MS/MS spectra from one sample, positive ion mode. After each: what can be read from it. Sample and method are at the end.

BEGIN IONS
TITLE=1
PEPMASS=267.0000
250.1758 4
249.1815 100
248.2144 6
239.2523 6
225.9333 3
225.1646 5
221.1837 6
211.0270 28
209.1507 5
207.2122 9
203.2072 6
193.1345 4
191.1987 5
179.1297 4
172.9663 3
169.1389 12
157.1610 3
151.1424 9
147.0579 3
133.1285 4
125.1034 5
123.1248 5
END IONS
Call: Likely inorganic or metal-containing ion. This scan alone may not settle the call. Estimated probability 0.78. RT 1168 s.

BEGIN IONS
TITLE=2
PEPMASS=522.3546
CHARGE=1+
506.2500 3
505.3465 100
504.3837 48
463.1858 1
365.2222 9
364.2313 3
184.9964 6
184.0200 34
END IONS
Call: The ion is C26H53NO7P+. This scan alone may not settle the call. Some main peaks are unassigned, so the spectrum may be mixed. RT 1173 s.

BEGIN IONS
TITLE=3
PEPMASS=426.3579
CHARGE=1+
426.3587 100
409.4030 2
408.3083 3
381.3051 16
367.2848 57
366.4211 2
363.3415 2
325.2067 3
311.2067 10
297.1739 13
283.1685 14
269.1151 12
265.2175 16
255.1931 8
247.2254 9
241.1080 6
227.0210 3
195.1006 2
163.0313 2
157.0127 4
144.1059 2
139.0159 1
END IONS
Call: Best ion formula, uncertain: C25H48NO4+. RT 1180 s.

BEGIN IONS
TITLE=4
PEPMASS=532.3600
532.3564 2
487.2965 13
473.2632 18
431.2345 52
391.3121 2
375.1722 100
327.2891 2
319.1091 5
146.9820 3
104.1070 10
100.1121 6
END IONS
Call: By mass alone: 104.1070 C5H14NO+, 100.1121 C6H14N+. RT 1184 s.

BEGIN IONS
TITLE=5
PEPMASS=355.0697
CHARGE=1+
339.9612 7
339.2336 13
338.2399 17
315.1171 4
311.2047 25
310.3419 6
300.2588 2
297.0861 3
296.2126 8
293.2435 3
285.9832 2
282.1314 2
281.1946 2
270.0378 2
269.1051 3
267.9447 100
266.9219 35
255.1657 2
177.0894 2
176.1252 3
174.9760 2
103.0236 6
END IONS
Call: Likely siloxane background ion. This scan alone may not settle the call. Estimated probability 0.93. RT 1190 s.

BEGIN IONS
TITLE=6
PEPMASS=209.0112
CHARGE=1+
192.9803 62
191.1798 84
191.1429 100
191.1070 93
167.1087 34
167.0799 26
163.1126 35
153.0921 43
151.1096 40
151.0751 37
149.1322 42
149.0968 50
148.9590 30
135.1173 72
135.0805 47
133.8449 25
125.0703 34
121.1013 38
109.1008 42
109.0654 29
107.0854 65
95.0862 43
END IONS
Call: No annotation. RT 1191 s.

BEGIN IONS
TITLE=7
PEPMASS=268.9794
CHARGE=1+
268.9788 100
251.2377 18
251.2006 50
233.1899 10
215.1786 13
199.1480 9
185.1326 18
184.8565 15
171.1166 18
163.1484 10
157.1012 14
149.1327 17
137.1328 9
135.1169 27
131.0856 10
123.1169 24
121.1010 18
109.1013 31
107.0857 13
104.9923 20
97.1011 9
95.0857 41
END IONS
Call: Not annotated. RT 1198 s.

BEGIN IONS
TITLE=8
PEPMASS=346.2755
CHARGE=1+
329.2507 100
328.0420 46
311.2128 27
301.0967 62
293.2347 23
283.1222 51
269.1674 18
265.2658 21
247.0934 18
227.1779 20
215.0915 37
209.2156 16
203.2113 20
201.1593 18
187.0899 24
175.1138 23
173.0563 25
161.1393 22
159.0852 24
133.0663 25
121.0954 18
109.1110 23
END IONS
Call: Losses from the precursor: NH3 to 329.2507. RT 1201 s.

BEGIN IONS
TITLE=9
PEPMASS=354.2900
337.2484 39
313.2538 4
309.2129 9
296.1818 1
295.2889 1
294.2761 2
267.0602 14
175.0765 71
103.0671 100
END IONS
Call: Likely siloxane background ion. This scan alone may not settle the call. Estimated probability 0.93. RT 1208 s.

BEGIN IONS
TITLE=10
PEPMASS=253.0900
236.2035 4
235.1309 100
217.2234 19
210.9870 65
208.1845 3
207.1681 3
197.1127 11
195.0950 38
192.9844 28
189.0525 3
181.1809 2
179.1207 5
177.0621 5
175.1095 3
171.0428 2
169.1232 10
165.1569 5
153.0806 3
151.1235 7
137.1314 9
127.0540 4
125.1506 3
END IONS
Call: Unknown. RT 1210 s.

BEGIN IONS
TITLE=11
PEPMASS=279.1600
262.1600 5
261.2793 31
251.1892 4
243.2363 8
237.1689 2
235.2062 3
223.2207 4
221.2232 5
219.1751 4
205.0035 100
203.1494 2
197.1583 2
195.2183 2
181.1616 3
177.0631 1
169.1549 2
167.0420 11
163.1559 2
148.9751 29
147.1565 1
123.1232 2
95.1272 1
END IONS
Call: The ion is C16H23O4+. This scan alone may not settle the call. Some main peaks are unassigned, so the spectrum may be mixed. RT 1215 s.

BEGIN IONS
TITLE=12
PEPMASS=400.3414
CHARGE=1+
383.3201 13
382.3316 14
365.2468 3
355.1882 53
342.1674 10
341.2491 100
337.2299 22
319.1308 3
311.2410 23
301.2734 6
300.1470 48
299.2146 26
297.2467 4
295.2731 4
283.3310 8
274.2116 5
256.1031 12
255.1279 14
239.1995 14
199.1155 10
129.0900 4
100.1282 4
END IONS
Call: The ion is C23H46NO4+. Some main peaks are unassigned, so the spectrum may be mixed. RT 1217 s.

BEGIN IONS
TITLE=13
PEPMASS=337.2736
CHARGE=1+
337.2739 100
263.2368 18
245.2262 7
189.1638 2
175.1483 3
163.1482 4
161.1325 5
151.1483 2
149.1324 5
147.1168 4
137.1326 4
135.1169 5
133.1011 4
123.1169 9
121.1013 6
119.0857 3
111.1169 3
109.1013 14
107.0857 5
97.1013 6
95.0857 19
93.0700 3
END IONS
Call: Probably MG 18:2, C21H38O4, as [M+H-H2O]+. Estimated probability 0.72. RT 1220 s.
Fragment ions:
- 93.0700 C7H9+
- 95.0857 C7H11+
- 97.1013 C7H13+
- 107.0857 C8H11+
- 109.1013 C8H13+
- 111.1169 C8H15+
- 119.0857 C9H11+
- 121.1013 C9H13+
- 123.1169 C9H15+
- 133.1011 C10H13+
- 135.1169 C10H15+
- 137.1326 C10H17+
- 147.1168 C11H15+
- 149.1324 C11H17+
- 151.1483 C11H19+
- 161.1325 C12H17+
- 163.1482 C12H19+
- 175.1483 C13H19+
- 189.1638 C14H21+
- 245.2262 C18H29+ loss of C3H8O3
- 263.2368 C18H31O+ loss of C3H6O2
- 337.2739 C21H37O3+ (precursor)

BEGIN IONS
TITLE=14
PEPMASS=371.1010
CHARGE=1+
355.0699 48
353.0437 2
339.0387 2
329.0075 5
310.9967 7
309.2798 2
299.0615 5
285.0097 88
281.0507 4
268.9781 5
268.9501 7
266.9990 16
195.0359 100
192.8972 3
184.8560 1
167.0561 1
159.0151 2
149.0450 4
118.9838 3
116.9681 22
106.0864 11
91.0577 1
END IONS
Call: Likely siloxane background ion. Estimated probability 0.95. RT 1227 s.

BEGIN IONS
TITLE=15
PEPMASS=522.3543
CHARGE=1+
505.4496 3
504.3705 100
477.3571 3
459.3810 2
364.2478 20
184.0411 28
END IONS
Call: Best ion formula, uncertain: C26H53NO7P+. This scan alone may not settle the call. Some main peaks are unassigned, so the spectrum may be mixed. RT 1232 s.

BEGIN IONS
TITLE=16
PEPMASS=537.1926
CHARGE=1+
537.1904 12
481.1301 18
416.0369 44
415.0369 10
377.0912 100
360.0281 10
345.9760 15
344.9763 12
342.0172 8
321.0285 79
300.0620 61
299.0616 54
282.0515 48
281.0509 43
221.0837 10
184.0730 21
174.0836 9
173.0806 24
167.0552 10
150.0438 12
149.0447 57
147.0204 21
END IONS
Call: Losses from the precursor: C4H8 to 481.1301. RT 1238 s.

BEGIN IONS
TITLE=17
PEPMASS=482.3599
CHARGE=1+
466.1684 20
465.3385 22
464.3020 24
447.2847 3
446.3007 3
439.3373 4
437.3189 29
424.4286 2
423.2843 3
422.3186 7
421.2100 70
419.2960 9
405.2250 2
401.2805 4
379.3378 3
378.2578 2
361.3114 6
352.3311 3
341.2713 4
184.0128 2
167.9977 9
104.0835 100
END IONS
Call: The ion is C24H53NO6P+. This scan alone may not settle the call. Some main peaks are unassigned, so the spectrum may be mixed. RT 1254 s.

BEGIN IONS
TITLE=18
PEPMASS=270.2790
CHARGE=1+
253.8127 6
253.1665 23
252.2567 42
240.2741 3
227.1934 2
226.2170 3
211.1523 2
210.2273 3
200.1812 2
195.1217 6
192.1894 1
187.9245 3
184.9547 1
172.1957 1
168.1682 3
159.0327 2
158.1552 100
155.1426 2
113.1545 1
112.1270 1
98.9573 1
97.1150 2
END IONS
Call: Best ion formula, uncertain: C17H36NO+. RT 1264 s.

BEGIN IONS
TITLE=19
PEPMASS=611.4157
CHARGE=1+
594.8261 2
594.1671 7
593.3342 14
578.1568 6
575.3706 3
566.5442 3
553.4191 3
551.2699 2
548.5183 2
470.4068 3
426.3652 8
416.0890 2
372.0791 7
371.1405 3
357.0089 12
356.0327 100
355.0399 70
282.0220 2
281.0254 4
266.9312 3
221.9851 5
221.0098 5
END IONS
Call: Likely siloxane background ion. This scan alone may not settle the call. Estimated probability 0.93. RT 1275 s.

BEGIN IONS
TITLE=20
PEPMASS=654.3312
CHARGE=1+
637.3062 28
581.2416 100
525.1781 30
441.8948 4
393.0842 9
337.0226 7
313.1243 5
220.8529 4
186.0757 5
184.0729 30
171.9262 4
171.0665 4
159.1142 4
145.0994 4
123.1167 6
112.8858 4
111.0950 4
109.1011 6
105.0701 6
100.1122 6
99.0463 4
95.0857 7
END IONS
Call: Best ion formula, uncertain: C33H54NO8P2+. Estimated probability 0.58. RT 1275 s.
Fragment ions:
- 95.0857 C7H11+
- 105.0701 C8H9+
- 109.1011 C8H13+
- 123.1167 C9H15+
- 184.0729 C5H15NO4P+
- 337.0226 C11H15O8P2+
- 393.0842 C15H23O8P2+
- 525.1781 C25H35O8P2+
- 581.2416 C29H43O8P2+ loss of C4H11N
- 637.3062 C33H51O8P2+ loss of NH3

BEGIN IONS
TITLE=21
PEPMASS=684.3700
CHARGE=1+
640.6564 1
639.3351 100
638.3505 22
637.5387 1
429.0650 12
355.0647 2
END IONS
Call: Likely siloxane background ion. This scan alone may not settle the call. Estimated probability 0.93. RT 1279 s.

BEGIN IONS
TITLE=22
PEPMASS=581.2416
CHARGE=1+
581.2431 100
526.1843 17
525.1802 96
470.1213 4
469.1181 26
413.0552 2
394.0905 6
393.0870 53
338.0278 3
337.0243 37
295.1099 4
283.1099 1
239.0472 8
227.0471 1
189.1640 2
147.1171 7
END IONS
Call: Losses from the precursor: C4H8 to 525.1802. By mass alone: 147.1171 C11H15+. RT 1286 s.

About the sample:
Species: Mus musculus
Acquired on: LTQ Orbitrap Velos
Study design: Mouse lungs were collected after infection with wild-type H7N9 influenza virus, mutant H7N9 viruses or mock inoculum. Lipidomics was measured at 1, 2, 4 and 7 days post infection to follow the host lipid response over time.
Time: 2 days
Method: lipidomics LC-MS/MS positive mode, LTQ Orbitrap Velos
Material: lung
Dataset: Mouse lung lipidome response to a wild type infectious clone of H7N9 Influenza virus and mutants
